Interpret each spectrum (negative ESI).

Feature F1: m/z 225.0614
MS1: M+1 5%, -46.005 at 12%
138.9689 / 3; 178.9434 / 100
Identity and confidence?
Best ion formula, uncertain: C7H13O8-. Much of the strong signal is not assigned to this ion. Retention time: 20.5 min. Collision energy 35.

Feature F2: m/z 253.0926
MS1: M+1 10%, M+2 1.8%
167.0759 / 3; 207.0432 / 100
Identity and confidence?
Best ion formula, uncertain: C9H17O8-. This scan alone may not settle the call. Much of the strong signal is not assigned to this ion. Retention time: 21.2 min. Collision energy 35.

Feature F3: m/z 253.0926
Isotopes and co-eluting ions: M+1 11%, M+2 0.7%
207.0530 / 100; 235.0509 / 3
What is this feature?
Best ion formula, uncertain: C9H17O8-. This scan alone may not settle the call. Retention time: 20.7 min. Collision energy 35.

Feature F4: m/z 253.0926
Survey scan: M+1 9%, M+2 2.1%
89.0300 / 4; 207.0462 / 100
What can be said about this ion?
Best ion formula, uncertain: C9H17O8-. This scan alone may not settle the call. Much of the strong signal is not assigned to this ion. Retention time: 21.1 min. Collision energy 35.

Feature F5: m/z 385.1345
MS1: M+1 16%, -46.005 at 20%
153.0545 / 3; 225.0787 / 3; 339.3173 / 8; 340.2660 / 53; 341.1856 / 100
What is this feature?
Best ion formula, uncertain: C14H25O12-. This ion alone may not settle the call. Much of the strong signal is not assigned to this ion. Retention time: 20.8 min. Collision energy 35.

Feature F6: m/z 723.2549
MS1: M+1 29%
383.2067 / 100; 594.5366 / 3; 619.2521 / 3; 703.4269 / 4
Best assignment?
Tentative formulas, best first: C40H39N2O11-, score 0.20. Retention time: 21.0 min. Collision energy 35.

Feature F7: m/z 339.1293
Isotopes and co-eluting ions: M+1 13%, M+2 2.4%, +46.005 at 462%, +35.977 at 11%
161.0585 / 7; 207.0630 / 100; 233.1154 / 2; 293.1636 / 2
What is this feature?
Best ion formula, uncertain: C13H23O10-. This scan alone may not settle the call. Much of the strong signal is not assigned to this ion. Retention time: 20.9 min. Collision energy 35.

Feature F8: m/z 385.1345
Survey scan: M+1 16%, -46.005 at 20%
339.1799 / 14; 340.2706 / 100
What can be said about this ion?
Best ion formula, uncertain: C14H25O12-. This ion alone may not settle the call. Much of the strong signal is not assigned to this ion. Retention time: 20.6 min. Collision energy 35.

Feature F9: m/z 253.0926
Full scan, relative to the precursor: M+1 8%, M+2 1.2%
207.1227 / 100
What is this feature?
Best ion formula, uncertain: C9H17O8-. This scan alone may not settle the call. Much of the strong signal is not assigned to this ion. Retention time: 20.6 min. Collision energy 35.

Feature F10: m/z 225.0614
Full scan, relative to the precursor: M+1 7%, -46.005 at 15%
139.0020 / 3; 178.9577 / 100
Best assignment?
Best ion formula, uncertain: C7H13O8-. Much of the strong signal is not assigned to this ion. Retention time: 20.7 min. Collision energy 35.

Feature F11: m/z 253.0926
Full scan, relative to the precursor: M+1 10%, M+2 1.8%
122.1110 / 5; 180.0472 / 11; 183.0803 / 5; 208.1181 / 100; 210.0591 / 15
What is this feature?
Best ion formula, uncertain: C9H17O8-. This scan alone may not settle the call. Much of the strong signal is not assigned to this ion. Retention time: 21.2 min. Collision energy 35.

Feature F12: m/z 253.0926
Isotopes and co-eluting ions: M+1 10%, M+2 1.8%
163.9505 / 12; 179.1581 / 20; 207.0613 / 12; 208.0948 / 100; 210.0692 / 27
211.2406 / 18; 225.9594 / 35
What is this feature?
Best ion formula, uncertain: C9H17O8-. Much of the strong signal is not assigned to this ion. Retention time: 21.2 min. Collision energy 35.

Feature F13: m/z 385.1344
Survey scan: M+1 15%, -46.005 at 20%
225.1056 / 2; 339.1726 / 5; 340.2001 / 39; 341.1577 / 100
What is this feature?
Ion formula C14H25O12-; adduct and structure open. This ion alone may not settle the call. Much of the strong signal is not assigned to this ion. Retention time: 20.7 min. Collision energy 35.

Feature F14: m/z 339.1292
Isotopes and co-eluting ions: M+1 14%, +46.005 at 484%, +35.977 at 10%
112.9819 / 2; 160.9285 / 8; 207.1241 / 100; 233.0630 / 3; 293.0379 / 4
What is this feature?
C13H23O10-; most likely C13H24O10 as [M-H]-. No structure assigned. Likely class: Organooxygen compounds. This scan alone may not settle the call. Retention time: 20.5 min. Collision energy 35.
Peaks: 207.1241 C9H19O5-

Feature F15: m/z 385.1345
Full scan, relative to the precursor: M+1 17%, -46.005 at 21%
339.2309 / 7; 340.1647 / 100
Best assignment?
Best ion formula, uncertain: C14H25O12-. This ion alone may not settle the call. Much of the strong signal is not assigned to this ion. Retention time: 20.5 min. Collision energy 35.

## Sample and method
Listed for the study as a whole: Petroselinum crispum, blank sample
Instrument: LTQ-FT (Thermo Fisher Scientific)
Run details: organism: Petroselinum crispum; tissue: shoot; treatment: cultivation shelf grown
Dataset: LC-MS analysis of parsley
